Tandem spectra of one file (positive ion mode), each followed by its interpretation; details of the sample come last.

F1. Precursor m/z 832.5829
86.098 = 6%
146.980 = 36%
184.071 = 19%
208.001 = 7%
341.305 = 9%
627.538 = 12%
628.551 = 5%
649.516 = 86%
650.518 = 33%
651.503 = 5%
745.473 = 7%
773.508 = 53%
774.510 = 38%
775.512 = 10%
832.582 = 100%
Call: Ion formula probably C46H84NNaO8P+. (p = 0.61). Retention time: 9.0 min.
Assigned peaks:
- 832.582 C46H84NNaO8P+ (precursor)
- 773.508 C43H75NaO8P+ (loss of C3H9N)
- 341.305 C21H41O3+

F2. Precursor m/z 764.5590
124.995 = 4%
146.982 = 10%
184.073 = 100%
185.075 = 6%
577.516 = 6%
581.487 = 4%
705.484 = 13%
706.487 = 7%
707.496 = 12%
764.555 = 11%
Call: Ion formula probably C42H80NNaO7P+. (p = 0.64). Retention time: 9.0 min.
Assigned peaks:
- 764.555 C42H80NNaO7P+ (precursor)
- 707.496 C39H73NaO7P+ (loss of C3H7N)
- 705.484 C39H71NaO7P+ (loss of C3H9N)
- 146.982 C2H5NaO4P+

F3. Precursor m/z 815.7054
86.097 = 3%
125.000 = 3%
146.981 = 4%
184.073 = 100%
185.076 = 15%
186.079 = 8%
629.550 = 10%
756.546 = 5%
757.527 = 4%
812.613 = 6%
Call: Probably SM 42:1;O2, C47H95N2O6P, as [M+H]+. (p = 0.90). Retention time: 9.1 min.
Assigned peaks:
- 184.073 C5H15NO4P+

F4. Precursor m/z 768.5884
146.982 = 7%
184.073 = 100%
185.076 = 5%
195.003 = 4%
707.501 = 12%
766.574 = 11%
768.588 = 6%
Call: Probably PC O-36:4, C44H82NO7P, as [M+H]+. A better scan would help confirm this. (p = 0.83). Retention time: 9.2 min.
Assigned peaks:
- 768.588 C44H83NO7P+ (precursor)
- 184.073 C5H15NO4P+

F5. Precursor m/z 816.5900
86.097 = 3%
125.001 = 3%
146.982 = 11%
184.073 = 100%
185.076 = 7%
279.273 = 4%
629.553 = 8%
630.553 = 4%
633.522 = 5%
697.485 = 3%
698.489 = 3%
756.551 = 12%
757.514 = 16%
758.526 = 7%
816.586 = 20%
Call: Ion formula probably C46H84NNaO7P+. Class: Glycerophospholipids. (p = 0.85). Retention time: 9.2 min.
Assigned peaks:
- 816.586 C46H84NNaO7P+ (precursor)
- 757.514 C43H75NaO7P+ (loss of C3H9N)
- 146.982 C2H5NaO4P+

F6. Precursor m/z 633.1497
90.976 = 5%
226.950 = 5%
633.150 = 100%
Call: Reads as siloxane background ion. A better scan would help confirm this. (p = 0.93). Retention time: 9.5 min.

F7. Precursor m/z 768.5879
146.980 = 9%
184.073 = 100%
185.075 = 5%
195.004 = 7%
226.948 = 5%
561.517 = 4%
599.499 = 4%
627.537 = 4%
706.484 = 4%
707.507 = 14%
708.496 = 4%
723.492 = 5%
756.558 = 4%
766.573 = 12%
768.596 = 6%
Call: Ion formula probably C44H83NO7P+. This ion alone may not settle the call. (p = 0.60). Retention time: 9.7 min.
Assigned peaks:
- 768.596 C44H83NO7P+ (precursor)
- 184.073 C5H15NO4P+

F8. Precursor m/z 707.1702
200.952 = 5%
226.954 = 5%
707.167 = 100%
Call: Reads as siloxane background ion. A better scan would help confirm this. (p = 0.93). Retention time: 10.0 min.

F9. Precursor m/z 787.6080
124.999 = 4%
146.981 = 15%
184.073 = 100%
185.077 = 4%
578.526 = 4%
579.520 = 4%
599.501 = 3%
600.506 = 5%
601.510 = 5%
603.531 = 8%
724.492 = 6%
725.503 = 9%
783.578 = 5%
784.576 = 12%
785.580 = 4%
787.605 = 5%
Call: Ion formula probably C44H85NO8P+. What was isolated is the M+1 isotope of that ion. (p = 0.87). Retention time: 10.0 min.

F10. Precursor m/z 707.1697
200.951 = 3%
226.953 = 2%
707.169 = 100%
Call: Reads as siloxane background ion. A better scan would help confirm this. (p = 0.93). Retention time: 10.0 min.

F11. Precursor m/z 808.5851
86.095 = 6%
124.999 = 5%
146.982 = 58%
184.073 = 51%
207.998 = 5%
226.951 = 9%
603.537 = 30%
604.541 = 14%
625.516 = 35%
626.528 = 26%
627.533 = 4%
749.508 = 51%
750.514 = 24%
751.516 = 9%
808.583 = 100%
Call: Tentatively the lipid PC 36:2 (C44H84NO8P, [M+Na]+). This ion alone may not settle the call. (p = 0.54). Retention time: 10.3 min.
Assigned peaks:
- 808.583 C44H84NNaO8P+ (precursor)
- 749.508 C41H75NaO8P+ (loss of C3H9N)
- 207.998 C3H8NNaO6P+
- 146.982 C2H5NaO4P+

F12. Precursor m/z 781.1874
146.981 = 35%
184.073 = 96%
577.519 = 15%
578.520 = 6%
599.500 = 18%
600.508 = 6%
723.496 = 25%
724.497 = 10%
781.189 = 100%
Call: Reads as siloxane background ion. A better scan would help confirm this. (p = 0.93). Retention time: 10.5 min.

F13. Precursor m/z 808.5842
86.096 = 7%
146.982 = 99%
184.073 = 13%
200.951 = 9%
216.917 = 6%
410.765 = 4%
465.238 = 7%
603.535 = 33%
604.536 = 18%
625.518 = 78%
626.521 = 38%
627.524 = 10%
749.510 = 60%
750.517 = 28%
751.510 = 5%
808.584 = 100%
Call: Ion C44H84NNaO8P+, likely [M+Na]+ of C44H84NO8P; structure open. (p = 0.70). Retention time: 10.9 min.
Assigned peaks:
- 808.584 C44H84NNaO8P+ (precursor)
- 750.517 C41H76NaO8P+•
- 749.510 C41H75NaO8P+ (loss of C3H9N)
- 465.238 C23H39NaO6P+
- 146.982 C2H5NaO4P+
- 86.096 C5H12N+

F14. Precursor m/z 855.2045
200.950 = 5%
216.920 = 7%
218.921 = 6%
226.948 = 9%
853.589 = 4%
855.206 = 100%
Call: Reads as siloxane background ion. A better scan would help confirm this. (p = 0.93). Retention time: 10.9 min.

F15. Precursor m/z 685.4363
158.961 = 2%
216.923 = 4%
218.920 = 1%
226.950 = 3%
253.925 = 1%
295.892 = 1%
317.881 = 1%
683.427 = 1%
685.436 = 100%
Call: The ion is C42H63NaO4P+. This ion alone may not settle the call. Retention time: 11.8 min.

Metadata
Instrument: maXis
Method: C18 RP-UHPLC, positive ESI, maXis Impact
Run type: blank
Dataset: Sytem wide MS class 2018 Food group 1 meat
